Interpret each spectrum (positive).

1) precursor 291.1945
m/z 87.0446: 71 [C4H7O2+] | 101.0601: 21 [C5H9O2+] | 107.0858: 29 [C8H11+] | 111.0808: 63 [C7H11O+] | 113.0600: 89 [C6H9O2+] | 151.0753: 100 [C9H11O2+] | 172.0967: 59 | 186.1126: 50 | 189.1272: 34 [C13H17O+] | 207.1379: 82 [C13H19O2+] | 233.1539: 20 [C15H21O2+] | 269.1058: 19 | 275.2005: 55 | 291.1953: 62 [C18H27O3+ (precursor)].
-> Tentative composition C18H27O3+. This ion alone may not settle the call. Elutes at 4.1 min.

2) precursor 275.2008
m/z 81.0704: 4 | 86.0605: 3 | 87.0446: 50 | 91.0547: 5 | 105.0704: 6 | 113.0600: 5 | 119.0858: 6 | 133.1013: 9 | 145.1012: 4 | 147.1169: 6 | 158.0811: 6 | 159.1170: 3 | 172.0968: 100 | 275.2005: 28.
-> Composition C18H27O2+; not identified further. Much of the strong signal is not assigned to this ion. Elutes at 4.1 min.

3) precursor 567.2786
m/z 185.0432: 1 [C6H10NaO5+] | 203.0547: 1 [C8H11O6+] | 259.0828: 2 [C11H15O7+] | 331.1034: 1 [C14H19O9+] | 331.1936: 1 | 405.2324: 3 | 406.2318: 1 [C21H35NaO6+•] | 567.2775: 100 [C27H44NaO11+ (precursor)].
-> Tentative composition C27H44NaO11+. This ion alone may not settle the call. Elutes at 4.2 min.

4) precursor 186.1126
m/z 83.0862: 8 [C6H11+] | 84.0458: 12 | 84.9604: 11 | 86.0614: 9 | 87.0446: 53 [C4H7O2+] | 88.0221: 26 | 101.0601: 100 [C5H9O2+] | 105.9364: 6 | 123.9454: 8 | 128.9524: 6 | 146.9632: 6 | 163.9426: 12 | 181.9510: 10 | 186.1124: 44 [C9H16NO3+ (precursor)].
-> Tentative composition C9H16NO3+. Elutes at 4.2 min.

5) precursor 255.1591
m/z 87.0446: 5 [C4H7O2+] | 95.0859: 6 [C7H11+] | 109.1015: 15 [C8H13+] | 125.0963: 4 [C8H13O+] | 137.0961: 7 [C9H13O+] | 139.0753: 10 [C8H11O2+] | 149.1325: 11 [C11H17+] | 151.1482: 12 [C11H19+] | 167.1430: 8 [C11H19O+] | 172.0966: 6 | 193.1224: 8 [C12H17O2+] | 195.1380: 100 [C12H19O2+] | 196.1414: 16 | 255.1586: 11 [C14H23O4+ (precursor)].
-> C14H23O4+; most likely C14H22O4 as [M+H]+. No structure assigned. Elutes at 4.2 min.

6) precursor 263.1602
m/z 86.0613: 7 | 87.0446: 17 [C4H7O2+] | 105.0711: 6 [C8H9+] | 133.0648: 70 [C9H9O+] | 134.0700: 6 | 158.0812: 100 [C7H12NO3+] | 159.0863: 9 | 172.0991: 19 [C11H12N2+•] | 173.0833: 3 | 173.1020: 3 | 218.1047: 3 | 225.0432: 18 | 243.0541: 12 | 263.1626: 13 [C11H23N2O5+ (precursor)].
-> Tentative composition C11H23N2O5+. This scan alone may not settle the call. Elutes at 4.2 min.

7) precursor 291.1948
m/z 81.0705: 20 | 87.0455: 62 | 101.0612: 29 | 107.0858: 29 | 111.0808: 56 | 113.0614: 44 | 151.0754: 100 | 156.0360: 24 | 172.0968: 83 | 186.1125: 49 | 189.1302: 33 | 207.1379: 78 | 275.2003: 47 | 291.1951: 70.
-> Composition C18H27O3+; not identified further. This ion alone may not settle the call. Elutes at 4.2 min.

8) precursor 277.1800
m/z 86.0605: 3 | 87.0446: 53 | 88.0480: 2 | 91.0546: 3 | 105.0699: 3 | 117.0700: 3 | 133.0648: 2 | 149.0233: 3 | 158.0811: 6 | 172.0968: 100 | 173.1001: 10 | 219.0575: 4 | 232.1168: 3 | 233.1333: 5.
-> Tentative composition C17H25O3+. This scan alone may not settle the call. Much of the strong signal is not assigned to this ion. Elutes at 4.2 min.

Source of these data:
Organism: Zea mays
MS platform: Q-Exactive
Sample: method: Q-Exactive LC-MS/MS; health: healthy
Project: 3D-Maize I
